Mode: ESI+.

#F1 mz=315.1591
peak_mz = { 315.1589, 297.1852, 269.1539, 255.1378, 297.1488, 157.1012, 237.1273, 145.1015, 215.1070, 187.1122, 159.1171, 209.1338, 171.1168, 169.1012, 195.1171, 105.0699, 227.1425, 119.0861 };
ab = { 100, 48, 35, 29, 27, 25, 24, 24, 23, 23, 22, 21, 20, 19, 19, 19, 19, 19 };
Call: The ion is C19H23O4+. RT 528 s.

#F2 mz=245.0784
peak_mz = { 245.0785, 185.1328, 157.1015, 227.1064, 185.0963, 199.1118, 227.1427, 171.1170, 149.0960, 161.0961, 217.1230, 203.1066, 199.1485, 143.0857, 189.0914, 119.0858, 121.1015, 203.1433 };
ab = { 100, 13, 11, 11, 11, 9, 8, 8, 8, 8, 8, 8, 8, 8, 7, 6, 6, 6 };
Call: Tentative composition C12H14NaO4+. RT 534 s.

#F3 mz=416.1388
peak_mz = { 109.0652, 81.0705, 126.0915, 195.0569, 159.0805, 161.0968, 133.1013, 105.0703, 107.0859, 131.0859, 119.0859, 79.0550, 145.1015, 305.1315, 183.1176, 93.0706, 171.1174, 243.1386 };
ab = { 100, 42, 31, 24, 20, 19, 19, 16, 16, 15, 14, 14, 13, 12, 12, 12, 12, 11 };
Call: Ion C20H28Cl2NO4+, likely [M+H]+ of C20H27Cl2NO4; structure open. A better scan would help confirm this. RT 534 s.

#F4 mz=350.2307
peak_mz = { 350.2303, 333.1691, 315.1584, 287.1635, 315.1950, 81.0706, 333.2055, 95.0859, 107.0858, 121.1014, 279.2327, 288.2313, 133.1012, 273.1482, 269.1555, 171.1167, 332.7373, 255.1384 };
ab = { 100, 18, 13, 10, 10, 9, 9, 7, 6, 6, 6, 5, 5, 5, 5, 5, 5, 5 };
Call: Tentative composition C18H33NNaO4+. This ion alone may not settle the call. RT 534 s.

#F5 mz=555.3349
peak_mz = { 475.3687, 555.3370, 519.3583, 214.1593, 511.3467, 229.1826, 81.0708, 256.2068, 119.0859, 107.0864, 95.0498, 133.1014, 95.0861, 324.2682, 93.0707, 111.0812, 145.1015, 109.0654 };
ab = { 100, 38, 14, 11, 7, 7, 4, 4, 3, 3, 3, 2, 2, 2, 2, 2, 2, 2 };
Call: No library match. Tentative formulas, best first: C33H48ClN2O3+ 0.09. Precursor loses HPO3 to 475.3687. RT 538 s.

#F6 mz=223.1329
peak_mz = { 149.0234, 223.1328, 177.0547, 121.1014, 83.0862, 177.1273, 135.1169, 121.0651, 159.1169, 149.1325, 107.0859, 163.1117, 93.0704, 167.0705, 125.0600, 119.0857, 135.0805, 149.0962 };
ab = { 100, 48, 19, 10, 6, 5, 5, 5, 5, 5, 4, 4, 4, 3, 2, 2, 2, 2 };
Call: Ion C13H19O3+, likely [M+H]+ of C13H18O3; structure open. Some main peaks are unassigned, so the spectrum may be mixed. RT 542 s.

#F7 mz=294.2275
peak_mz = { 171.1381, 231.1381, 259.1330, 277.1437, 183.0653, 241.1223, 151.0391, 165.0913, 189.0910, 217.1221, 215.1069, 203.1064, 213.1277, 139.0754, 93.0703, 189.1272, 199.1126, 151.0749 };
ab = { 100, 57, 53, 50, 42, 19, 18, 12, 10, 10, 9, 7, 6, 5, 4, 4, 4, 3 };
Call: The ion is C14H32NO5+. Some main peaks are unassigned, so the spectrum may be mixed. RT 543 s.

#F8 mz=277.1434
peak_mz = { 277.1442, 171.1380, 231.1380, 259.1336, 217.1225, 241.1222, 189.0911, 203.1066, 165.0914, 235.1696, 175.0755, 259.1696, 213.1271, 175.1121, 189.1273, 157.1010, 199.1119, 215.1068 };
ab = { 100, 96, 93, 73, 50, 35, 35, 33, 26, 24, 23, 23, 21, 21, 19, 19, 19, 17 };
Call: The ion is C16H21O4+. RT 543 s.

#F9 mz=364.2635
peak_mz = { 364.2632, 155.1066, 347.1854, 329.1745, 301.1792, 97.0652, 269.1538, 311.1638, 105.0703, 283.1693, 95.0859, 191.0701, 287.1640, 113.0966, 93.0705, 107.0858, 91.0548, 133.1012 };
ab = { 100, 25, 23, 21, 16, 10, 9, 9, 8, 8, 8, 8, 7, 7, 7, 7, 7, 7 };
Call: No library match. No formula scored well. Fragments with one fitting formula: 155.1066 C9H15O2+, 113.0966 C7H13O+, 105.0703 C8H9+, 97.0652 C6H9O+, 95.0859 C7H11+. RT 544 s.

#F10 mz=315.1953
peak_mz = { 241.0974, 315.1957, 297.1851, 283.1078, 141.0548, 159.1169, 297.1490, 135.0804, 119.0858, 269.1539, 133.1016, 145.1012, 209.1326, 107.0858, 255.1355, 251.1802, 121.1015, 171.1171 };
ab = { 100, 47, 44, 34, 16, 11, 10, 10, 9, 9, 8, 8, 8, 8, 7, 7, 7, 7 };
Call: The ion is C20H27O3+. Some main peaks are unassigned, so the spectrum may be mixed. RT 548 s.

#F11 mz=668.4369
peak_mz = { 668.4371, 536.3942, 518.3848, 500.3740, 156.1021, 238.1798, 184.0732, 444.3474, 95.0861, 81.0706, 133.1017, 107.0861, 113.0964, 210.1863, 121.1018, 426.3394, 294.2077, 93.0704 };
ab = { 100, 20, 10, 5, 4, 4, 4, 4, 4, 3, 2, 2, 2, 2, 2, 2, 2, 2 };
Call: Tentative composition C36H62NO10+. RT 549 s.

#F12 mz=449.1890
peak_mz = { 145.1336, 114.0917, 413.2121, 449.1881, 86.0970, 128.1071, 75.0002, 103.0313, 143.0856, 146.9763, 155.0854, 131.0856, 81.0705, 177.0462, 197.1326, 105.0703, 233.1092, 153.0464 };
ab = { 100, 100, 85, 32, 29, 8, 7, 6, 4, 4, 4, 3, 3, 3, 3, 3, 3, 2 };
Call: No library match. No formula scored well. Fragments with one fitting formula: 145.1336 C7H17N2O+, 128.1071 C7H14NO+, 114.0917 C6H12NO+, 86.0970 C5H12N+. RT 549 s.

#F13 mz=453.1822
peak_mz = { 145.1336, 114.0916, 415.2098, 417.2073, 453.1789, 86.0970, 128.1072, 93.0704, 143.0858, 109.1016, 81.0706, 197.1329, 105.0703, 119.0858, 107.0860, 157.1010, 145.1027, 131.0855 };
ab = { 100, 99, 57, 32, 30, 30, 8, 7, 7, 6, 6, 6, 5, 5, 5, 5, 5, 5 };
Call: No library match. No formula scored well. Precursor loses HCl to 417.2073. Fragments with one fitting formula: 145.1336 C7H17N2O+, 128.1072 C7H14NO+, 114.0916 C6H12NO+, 93.0704 C7H9+, 86.0970 C5H12N+. RT 550 s.

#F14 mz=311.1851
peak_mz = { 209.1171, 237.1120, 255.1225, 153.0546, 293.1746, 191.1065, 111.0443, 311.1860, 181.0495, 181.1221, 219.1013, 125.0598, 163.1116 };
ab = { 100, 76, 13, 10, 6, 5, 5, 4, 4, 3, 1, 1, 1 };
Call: Ion C17H27O5+, likely [M+H]+ of C17H26O5; structure open. RT 553 s.

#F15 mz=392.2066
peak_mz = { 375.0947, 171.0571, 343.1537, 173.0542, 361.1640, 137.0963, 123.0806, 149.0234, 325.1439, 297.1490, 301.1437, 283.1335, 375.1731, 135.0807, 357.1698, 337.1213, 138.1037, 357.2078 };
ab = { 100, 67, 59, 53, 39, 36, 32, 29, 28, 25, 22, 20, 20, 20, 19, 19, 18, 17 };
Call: Tentative composition C21H30NO6+. RT 554 s.

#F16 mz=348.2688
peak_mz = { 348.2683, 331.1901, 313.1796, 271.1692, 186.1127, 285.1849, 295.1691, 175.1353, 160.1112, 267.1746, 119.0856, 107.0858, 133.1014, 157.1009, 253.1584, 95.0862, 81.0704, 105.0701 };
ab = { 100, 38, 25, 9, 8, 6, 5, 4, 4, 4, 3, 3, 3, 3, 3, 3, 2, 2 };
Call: Tentative composition C25H34N+. This ion alone may not settle the call. RT 556 s.

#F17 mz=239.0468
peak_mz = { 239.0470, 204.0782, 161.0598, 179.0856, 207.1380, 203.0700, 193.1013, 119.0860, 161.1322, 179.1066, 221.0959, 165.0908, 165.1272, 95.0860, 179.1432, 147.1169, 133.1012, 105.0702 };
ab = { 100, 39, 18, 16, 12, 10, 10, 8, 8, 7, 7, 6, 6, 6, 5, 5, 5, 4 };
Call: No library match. No formula scored well. Precursor loses HCl to 203.0700. Fragments with one fitting formula: 119.0860 C9H11+, 105.0702 C8H9+, 95.0860 C7H11+. RT 557 s.

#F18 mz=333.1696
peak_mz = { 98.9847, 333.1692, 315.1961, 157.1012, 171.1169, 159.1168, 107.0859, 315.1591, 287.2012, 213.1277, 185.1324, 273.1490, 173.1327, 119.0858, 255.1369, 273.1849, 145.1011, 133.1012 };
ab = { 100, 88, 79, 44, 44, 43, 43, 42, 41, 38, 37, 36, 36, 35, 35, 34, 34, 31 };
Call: The ion is C19H25O5+. A better scan would help confirm this. RT 558 s.

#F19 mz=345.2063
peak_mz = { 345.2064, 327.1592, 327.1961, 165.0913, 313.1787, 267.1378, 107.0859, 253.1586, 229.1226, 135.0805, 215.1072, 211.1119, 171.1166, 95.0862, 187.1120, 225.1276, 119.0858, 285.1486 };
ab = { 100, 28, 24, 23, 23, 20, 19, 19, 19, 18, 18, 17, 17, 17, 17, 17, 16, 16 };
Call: Tentative composition C21H29O4+. RT 559 s.

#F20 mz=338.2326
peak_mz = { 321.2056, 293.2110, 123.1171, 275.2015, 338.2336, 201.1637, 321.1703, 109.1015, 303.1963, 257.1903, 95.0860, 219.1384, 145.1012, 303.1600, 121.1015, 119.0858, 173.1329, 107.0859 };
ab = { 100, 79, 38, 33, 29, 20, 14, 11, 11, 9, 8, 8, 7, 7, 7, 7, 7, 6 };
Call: Ion C19H32NO4+, likely [M+NH4]+ of C19H28O4; structure open. RT 559 s.

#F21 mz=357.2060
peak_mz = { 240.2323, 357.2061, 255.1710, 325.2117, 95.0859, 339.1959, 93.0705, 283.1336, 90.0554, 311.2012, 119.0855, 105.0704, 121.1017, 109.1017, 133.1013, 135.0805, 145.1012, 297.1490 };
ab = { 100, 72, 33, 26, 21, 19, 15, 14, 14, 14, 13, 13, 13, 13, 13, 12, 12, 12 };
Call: The ion is C22H29O4+. RT 559 s.

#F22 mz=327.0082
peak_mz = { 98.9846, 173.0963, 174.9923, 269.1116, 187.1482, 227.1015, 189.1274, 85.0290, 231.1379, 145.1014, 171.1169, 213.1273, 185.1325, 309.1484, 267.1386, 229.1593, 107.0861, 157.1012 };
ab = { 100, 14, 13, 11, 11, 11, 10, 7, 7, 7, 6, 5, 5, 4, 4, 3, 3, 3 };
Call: Ion C9H19Cl3O4P+, likely [M+H]+ of C9H18Cl3O4P; structure open. RT 560 s.

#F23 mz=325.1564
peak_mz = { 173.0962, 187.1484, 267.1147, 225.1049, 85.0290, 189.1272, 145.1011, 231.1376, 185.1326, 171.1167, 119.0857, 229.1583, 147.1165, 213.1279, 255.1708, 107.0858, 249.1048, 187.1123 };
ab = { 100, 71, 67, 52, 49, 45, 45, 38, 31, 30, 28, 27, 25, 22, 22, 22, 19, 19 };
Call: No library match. Tentative formulas, best first: C17H26O4P+ 0.11. Fragments with one fitting formula: 171.1167 C13H15+, 119.0857 C9H11+, 107.0858 C8H11+, 85.0290 C4H5O2+. RT 561 s.

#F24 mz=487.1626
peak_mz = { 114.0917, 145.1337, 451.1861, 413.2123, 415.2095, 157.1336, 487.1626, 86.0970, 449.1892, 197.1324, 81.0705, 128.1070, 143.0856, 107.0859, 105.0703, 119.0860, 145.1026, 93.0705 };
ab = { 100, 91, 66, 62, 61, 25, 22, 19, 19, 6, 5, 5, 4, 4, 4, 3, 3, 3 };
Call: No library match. No formula scored well. Precursor loses HCl to 451.1861. Fragments with one fitting formula: 157.1336 C8H17N2O+, 145.1337 C7H17N2O+, 114.0917 C6H12NO+, 86.0970 C5H12N+. RT 562 s.

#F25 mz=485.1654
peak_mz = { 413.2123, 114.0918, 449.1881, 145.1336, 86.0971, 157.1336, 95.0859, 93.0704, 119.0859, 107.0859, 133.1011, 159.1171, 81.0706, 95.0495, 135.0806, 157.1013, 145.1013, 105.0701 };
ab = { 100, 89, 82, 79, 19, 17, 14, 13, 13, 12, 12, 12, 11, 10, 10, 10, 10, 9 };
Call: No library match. No formula scored well. Fragments with one fitting formula: 157.1336 C8H17N2O+, 145.1336 C7H17N2O+, 114.0918 C6H12NO+, 95.0859 C7H11+, 86.0971 C5H12N+. RT 563 s.

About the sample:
Source given for the study: environmental samples
Acquired on: Q Exactive
Preparation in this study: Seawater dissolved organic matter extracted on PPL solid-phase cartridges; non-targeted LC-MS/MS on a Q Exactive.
Extract: PPL solid-phase extraction
Material: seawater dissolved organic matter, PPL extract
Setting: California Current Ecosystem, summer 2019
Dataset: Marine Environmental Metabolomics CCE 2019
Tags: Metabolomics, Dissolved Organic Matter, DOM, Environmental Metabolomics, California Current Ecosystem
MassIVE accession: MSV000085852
